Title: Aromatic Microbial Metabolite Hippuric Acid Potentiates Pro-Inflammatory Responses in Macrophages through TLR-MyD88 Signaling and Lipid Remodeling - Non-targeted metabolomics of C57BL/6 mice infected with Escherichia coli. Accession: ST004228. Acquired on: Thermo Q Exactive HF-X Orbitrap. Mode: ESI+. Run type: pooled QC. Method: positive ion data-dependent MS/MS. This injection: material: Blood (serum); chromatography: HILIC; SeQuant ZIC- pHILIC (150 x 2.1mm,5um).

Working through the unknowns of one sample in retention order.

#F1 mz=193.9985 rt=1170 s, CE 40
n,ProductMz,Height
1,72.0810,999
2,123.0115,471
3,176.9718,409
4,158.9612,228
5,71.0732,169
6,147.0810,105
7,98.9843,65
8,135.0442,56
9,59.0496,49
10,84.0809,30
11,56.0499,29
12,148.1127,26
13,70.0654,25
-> Ion CH10NO6P2+, likely [M+NH4]+ of CH6O6P2; structure open. The spectrum may be mixed.

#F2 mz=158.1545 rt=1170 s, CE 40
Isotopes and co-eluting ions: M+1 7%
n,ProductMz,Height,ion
1,158.1544,999,precursor
2,102.0917,245,C5H12NO+ loss of C4H8
3,95.0860,121,C7H11+ loss of C2H9NO
4,58.0656,101,C3H8N+
5,116.9625,87,
6,57.0702,68,C4H9+
7,112.0760,66,
8,72.0809,54,C4H10N+ loss of C5H10O
9,134.9729,42,
10,75.9356,37,
11,123.1174,35,C9H15+ loss of H2O + NH3
12,85.0654,29,C5H9O+ loss of C4H11N
13,117.9596,29,
14,140.0708,21,
-> Ion formula probably C9H20NO+. Confidence 0.89.

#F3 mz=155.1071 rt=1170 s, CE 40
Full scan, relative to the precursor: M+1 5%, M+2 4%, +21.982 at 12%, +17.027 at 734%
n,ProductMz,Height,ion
1,67.0545,999,C5H7+ loss of C4H8O2
2,109.1015,528,C8H13+ loss of CH2O2
3,81.0701,196,C6H9+ loss of C3H6O2
4,55.0546,194,C4H7+
5,83.0495,189,C5H7O+ loss of C4H8O
6,114.0920,154,
7,113.0600,130,C6H9O2+ loss of C3H6
8,111.0445,108,C6H7O2+ loss of C3H8
9,99.0444,95,C5H7O2+ loss of C4H8
10,127.0758,92,C7H11O2+ loss of C2H4
11,95.0860,86,C7H11+ loss of C2H4O2
12,83.0857,82,C6H11+ loss of C3H4O2
13,155.1072,76,precursor
14,137.0965,65,C9H13O+ loss of H2O
-> Ion C9H15O2+, likely [M+H]+ of C9H14O2; structure open. Confidence 0.81.

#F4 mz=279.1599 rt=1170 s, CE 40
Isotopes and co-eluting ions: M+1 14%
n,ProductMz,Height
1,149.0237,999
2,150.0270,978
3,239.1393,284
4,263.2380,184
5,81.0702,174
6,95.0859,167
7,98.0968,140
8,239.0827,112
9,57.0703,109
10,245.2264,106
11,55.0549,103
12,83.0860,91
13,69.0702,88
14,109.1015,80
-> [M+H]+ of C16H22O4; a weak lead is Dibutyl phthalate, CCCCOC(=O)c1ccccc1C(=O)OCCCC or something close to it. Some main peaks are unassigned, so the spectrum may be mixed.

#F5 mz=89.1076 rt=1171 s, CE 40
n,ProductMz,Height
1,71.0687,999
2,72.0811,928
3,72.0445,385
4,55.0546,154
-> Ion C4H13N2+, likely [M+H]+ of C4H12N2; structure open. The spectrum may be mixed.

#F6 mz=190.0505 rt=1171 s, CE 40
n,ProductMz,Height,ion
1,149.0239,999,C8H5O3+ loss of C2H3N
2,116.0710,435,
3,98.0604,233,
4,121.0287,113,C7H5O2+ loss of C3H3NO
5,70.0653,32,
6,121.0399,32,
7,65.0388,21,
-> Ion formula probably C10H8NO3+. Confidence 0.86. The spectrum may be mixed.

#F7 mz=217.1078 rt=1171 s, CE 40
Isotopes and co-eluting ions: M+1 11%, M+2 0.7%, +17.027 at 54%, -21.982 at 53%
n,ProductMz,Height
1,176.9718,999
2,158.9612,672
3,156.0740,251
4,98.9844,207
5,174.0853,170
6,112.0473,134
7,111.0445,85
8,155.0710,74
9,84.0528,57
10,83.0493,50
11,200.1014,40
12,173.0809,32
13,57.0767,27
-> Ion formula probably C10H17O5+. This ion alone may not settle the call. Some main peaks are unassigned, so the spectrum may be mixed.

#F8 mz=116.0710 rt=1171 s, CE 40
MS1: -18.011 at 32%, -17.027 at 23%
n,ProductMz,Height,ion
1,116.0714,999,precursor
2,70.0654,954,C4H8N+ loss of CH2O2
3,85.0285,459,C4H5O2+ loss of CH5N
4,74.9376,457,
5,72.0811,331,C4H10N+ loss of CO2
6,80.8923,301,
-> Ion C5H10NO2+, likely [M+H]+ of C5H9NO2; structure open. Likely class: Carboxylic acids and derivatives. Confidence 0.78.
Structure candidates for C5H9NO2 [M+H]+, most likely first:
  Proline, O=C(O)C1CCCN1 (0.36)
  Allylglycine, C=CCC(N)C(=O)O (0.04)
  other (0.60)

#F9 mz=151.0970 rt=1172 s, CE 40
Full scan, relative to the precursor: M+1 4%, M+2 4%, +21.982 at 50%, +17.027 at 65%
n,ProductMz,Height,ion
1,89.0599,999,C4H9O2+ loss of C2H6O2
2,93.0700,153,
3,109.1013,122,
4,95.0858,119,
5,109.0651,98,
6,133.1017,90,
7,81.0701,83,
8,107.0859,78,
9,123.0345,72,
10,123.0920,62,
11,67.0545,56,C5H7+ loss of CH8O4
12,105.0702,52,
13,95.0491,49,
14,81.0450,48,
-> [M+H]+ of C6H14O4; a weak lead is Triethylene glycol, OCCOCCOCCO or something close to it. Likely class: Organooxygen compounds. Confidence 0.51.
Structure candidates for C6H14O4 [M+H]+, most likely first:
  Triethylene glycol, OCCOCCOCCO (0.46)
  other (0.54)

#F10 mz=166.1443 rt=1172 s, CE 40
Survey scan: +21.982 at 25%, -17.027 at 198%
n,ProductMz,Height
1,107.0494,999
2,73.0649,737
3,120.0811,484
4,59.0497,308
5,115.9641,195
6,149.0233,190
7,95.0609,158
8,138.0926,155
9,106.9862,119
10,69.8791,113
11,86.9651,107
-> Ion C7H20NO3+, likely [M+NH4]+ of C7H16O3; structure open. Some main peaks are unassigned, so the spectrum may be mixed.

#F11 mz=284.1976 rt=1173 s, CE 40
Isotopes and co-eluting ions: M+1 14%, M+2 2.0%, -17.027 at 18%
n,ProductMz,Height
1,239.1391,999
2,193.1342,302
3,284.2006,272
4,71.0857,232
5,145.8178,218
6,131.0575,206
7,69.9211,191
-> Neutral losses: C2H7N to 239.1391, C3H9NO2 to 193.1342. Formula candidates: C14H26N3O3+ 0.55. If right, neutral C14H25N3O3, [M+H]+. If C14H26N3O3+: peaks explained: 239.1391 C12H19N2O3+, 193.1342 C11H17N2O+, 71.0857 C5H11+. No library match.

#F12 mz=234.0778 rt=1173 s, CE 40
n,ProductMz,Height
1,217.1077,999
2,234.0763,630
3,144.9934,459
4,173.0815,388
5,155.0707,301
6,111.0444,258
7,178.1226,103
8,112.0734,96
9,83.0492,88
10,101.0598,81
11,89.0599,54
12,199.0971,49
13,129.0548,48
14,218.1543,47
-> Ion formula probably C7H17NNaO4S+. The spectrum may be mixed.

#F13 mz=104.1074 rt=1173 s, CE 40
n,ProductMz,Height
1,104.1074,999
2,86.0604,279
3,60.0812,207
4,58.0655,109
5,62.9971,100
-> Ion formula C5H14NO+; adduct and structure open. The spectrum may be mixed.

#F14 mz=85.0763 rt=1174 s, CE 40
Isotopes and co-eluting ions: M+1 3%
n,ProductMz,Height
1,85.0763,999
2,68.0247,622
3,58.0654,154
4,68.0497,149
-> Ion formula C4H9N2+; adduct and structure open. May be an in-source fragment.

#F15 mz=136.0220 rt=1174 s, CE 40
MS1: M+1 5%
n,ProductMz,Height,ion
1,136.0221,999,precursor
2,109.0109,70,C6H5S+ loss of HCN
3,83.0830,16,
4,109.8873,14,
-> Ion formula probably C7H6NS+. Confidence 0.62.

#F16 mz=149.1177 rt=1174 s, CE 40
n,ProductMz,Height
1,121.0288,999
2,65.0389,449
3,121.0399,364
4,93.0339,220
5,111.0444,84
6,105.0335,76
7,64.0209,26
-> Ion formula probably C7H17O3+. The spectrum may be mixed.

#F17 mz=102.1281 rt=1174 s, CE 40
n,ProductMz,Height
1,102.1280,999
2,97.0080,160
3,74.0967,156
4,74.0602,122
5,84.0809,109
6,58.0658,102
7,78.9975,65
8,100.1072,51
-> Ion C6H16N+, likely [M+H]+ of C6H15N; structure open. The spectrum may be mixed.

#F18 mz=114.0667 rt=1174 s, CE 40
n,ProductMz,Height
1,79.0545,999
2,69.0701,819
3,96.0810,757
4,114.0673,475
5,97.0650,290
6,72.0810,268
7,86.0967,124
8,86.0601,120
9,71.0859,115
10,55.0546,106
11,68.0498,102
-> Ion formula C4H8N3O+; adduct and structure open. This scan alone may not settle the call. The spectrum may be mixed.

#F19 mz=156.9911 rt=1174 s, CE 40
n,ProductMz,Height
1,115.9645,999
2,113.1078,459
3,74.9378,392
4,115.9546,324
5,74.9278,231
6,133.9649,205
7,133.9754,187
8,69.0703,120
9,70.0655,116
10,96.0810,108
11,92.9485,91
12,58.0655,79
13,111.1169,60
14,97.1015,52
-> Reads as inorganic or metal-containing ion. Confidence 0.80. The spectrum may be mixed.

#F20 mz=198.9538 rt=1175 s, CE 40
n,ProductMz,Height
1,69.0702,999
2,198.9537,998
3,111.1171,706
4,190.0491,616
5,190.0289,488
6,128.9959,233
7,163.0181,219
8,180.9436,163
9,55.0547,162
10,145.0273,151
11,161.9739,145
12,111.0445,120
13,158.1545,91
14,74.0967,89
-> Ion formula CH6NaO6P2+; adduct and structure open. This scan alone may not settle the call. Some main peaks are unassigned, so the spectrum may be mixed. The spectrum may be mixed.

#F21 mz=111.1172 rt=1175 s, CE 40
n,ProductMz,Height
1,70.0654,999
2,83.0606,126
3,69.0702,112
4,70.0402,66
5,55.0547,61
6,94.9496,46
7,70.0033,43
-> Small ions: 69.0702 C5H9+, 55.0547 C4H7+. Formula: undetermined. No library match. The spectrum may be mixed.

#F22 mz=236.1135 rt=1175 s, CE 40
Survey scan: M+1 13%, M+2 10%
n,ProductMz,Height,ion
1,159.0658,999,C7H11O4+ loss of C2H7NO2
2,131.0592,480,
-> Likely triacetin, CC(=O)OCC(COC(C)=O)OC(C)=O (C9H14O6, [M+NH4]+). This scan alone may not settle the call. Confidence 0.74.
Structure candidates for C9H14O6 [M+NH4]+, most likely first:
  triacetin, CC(=O)OCC(COC(C)=O)OC(C)=O (0.74)
  1,1-diacetyloxypropan-2-yl acetate, CC(=O)OC(C)C(OC(C)=O)OC(C)=O (0.07)
  other (0.19)

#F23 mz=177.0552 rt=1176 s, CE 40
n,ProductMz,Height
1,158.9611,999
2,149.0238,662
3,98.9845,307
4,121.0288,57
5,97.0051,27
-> Reads as calcium adduct ion (CaC4H13N2O3+). Confidence 0.64. The spectrum may be mixed.

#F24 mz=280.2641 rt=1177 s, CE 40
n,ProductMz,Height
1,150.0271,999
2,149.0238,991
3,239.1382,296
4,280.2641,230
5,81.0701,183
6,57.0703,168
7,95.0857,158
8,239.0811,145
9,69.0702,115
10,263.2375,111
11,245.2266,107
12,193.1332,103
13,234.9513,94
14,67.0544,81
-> Ion formula probably C18H34NO+. Some main peaks are unassigned, so the spectrum may be mixed. The spectrum may be mixed.

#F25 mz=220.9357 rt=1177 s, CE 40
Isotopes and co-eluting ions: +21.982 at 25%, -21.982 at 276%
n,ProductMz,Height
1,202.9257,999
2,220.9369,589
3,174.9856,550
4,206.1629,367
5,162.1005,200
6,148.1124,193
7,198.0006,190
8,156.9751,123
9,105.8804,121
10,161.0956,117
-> Reads as inorganic or metal-containing ion. Confidence 0.80.

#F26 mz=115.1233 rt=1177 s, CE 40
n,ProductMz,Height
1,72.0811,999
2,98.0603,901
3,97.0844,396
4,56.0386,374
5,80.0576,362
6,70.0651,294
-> Ion formula C6H15N2+; adduct and structure open. The spectrum may be mixed.

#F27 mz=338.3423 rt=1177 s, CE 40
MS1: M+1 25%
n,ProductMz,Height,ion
1,338.3422,999,precursor
2,69.0701,326,C5H9+
3,83.0857,291,C6H11+
4,321.3157,245,C22H41O+ loss of NH3
5,97.1015,232,C7H13+
6,57.0701,199,C4H9+
7,55.0546,163,C4H7+
8,303.3058,158,C22H39+ loss of H2O + NH3
9,71.0858,152,C5H11+
10,81.0701,144,C6H9+
11,95.0859,127,C7H11+
12,111.1170,126,C8H15+
13,93.0701,125,C7H9+
14,114.0916,105,C6H12NO+
-> Ion C22H44NO+, likely [M+H]+ of C22H43NO; structure open. Likely class: Fatty Acyls. Confidence 0.92.

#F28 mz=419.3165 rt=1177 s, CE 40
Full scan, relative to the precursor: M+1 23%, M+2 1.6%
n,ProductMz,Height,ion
1,149.0238,999,C8H5O3+
2,71.0858,905,C5H11+
3,85.1015,516,C6H13+
4,57.0702,405,C4H9+
5,304.2151,91,
6,127.1483,74,C9H19+
-> Ion C26H43O4+, likely [M+H]+ of C26H42O4; structure open. Likely class: Benzene and substituted derivatives. Confidence 0.98.
Structure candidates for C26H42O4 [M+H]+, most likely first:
  Diisononyl phthalate, CC(C)CCCCCCOC(=O)c1ccccc1C(=O)OCCCCCCC(C)C (0.30)
  Bis(3,5,5-trimethylhexyl) phthalate, CC(CCOC(=O)c1ccccc1C(=O)OCCC(C)CC(C)(C)C)CC(C)(C)C (0.05)
  bis(2,4-dimethylheptyl) benzene-1,2-dicarboxylate, CCCC(C)CC(C)COC(=O)c1ccccc1C(=O)OCC(C)CC(C)CCC (0.03)
  other (0.62)

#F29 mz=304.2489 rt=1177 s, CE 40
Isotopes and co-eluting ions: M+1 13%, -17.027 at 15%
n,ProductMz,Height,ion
1,111.1172,999,C8H15+
2,69.0702,620,C5H9+
3,199.1708,257,C12H23O2+
4,91.0546,137,C7H7+
5,65.9080,78,
-> [M+NH4]+ of C16H30O4; probably 2,2,4-Trimethyl-1,3-pentadienol diisobutyrate, CC(C)C(=O)OCC(C)(C)C(OC(=O)C(C)C)C(C)C or a near isomer. Likely class: Carboxylic acids and derivatives. Confidence 0.81.
Structure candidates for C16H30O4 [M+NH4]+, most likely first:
  2,2,4-Trimethyl-1,3-pentadienol diisobutyrate, CC(C)C(=O)OCC(C)(C)C(OC(=O)C(C)C)C(C)C (0.45)
  other (0.55)
